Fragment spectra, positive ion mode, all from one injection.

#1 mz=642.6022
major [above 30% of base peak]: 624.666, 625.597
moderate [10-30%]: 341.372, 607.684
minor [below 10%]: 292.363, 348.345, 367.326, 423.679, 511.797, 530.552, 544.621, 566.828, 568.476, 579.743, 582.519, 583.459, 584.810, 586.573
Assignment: Tentative composition C39H80NO5+. A better scan would help confirm this. Retention 65.3 min.

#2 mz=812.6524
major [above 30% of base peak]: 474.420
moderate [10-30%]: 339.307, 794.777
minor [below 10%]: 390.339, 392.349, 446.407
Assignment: Composition C47H91NO7P+; not identified further. A better scan would help confirm this. Retention 65.3 min.

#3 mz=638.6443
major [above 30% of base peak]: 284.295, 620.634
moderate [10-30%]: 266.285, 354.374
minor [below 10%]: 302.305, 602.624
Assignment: Neutral losses: H2O to 620.634. Likely the lipid Cer 41:0;O2 (C41H83NO3, [M+H]+). Retention 65.4 min.

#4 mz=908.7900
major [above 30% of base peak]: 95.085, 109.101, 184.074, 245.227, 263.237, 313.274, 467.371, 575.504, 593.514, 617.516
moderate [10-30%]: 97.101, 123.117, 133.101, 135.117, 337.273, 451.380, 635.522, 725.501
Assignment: Low-mass fragments fit 109.101 C8H13+, 97.101 C7H13+, 95.085 C7H11+. Retention 65.4 min.

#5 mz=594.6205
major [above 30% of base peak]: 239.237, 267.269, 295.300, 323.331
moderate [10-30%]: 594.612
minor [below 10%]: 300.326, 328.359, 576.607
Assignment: Ranked ion formulas (unconfirmed): C39H80NO2+ 0.85. The first would be C39H79NO2 as [M+H]+. Retention 65.5 min.

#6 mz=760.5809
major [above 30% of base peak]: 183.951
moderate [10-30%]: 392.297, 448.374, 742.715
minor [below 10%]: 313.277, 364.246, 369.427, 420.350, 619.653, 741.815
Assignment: Tentative composition C42H83NO8P+. A better scan would help confirm this. Much of the strong signal is not assigned to this ion. Retention 65.5 min.

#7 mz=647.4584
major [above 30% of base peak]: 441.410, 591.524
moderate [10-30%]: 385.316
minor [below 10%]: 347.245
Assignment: Composition C42H64O3P+; not identified further. A better scan would help confirm this. Retention 65.5 min.

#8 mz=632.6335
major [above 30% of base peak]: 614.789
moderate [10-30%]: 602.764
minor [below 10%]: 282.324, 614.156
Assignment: Likely inorganic or metal-containing ion. Retention 65.6 min.

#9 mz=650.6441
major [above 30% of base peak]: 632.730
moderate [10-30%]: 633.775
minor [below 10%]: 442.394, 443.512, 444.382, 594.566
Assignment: Composition C42H84NO3+; not identified further. A better scan would help confirm this. Retention 65.6 min.

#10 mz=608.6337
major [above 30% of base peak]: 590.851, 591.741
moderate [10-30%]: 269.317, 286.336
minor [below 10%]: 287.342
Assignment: Tentative composition C40H82NO2+. Much of the strong signal is not assigned to this ion. Retention 65.6 min.

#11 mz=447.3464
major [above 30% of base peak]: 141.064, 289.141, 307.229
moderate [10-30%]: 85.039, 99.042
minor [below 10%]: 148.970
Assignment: Tentative composition C28H47O4+. A better scan would help confirm this. Much of the strong signal is not assigned to this ion. Retention 65.6 min.

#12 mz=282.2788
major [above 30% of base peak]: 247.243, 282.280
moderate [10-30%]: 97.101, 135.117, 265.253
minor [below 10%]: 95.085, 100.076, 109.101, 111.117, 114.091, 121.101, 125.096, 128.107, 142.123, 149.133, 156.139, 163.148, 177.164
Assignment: Neutral losses: NH3 to 265.253, H2O + NH3 to 247.243. Tentatively the lipid FA 18:1 amide (C18H35NO, [M+H]+). Retention 65.6 min.

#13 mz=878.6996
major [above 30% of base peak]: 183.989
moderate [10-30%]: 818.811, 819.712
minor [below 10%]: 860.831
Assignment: Tentative composition C52H97NO7P+. A better scan would help confirm this. Retention 65.7 min.

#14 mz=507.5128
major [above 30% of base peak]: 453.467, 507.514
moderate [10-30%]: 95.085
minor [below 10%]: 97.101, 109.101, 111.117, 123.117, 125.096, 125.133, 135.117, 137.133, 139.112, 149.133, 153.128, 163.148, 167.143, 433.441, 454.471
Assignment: Tentative composition C34H67O2+. Retention 65.7 min.

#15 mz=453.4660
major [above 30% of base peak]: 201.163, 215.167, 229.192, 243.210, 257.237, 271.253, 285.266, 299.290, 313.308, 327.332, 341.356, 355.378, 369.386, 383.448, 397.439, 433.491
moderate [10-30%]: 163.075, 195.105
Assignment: Tentative composition C30H61O2+. Much of the strong signal is not assigned to this ion. Retention 65.8 min.

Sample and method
Source: Homo sapiens
Mass spectrometer: LTQ Orbitrap Velos
Preparation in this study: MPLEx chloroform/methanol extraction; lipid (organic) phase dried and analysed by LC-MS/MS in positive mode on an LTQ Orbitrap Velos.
Run details: method: lipidomics, positive mode; treatment: icMERS-CoV infection; time: 18 hours; material: Calu-3 2B4 cells
Dataset: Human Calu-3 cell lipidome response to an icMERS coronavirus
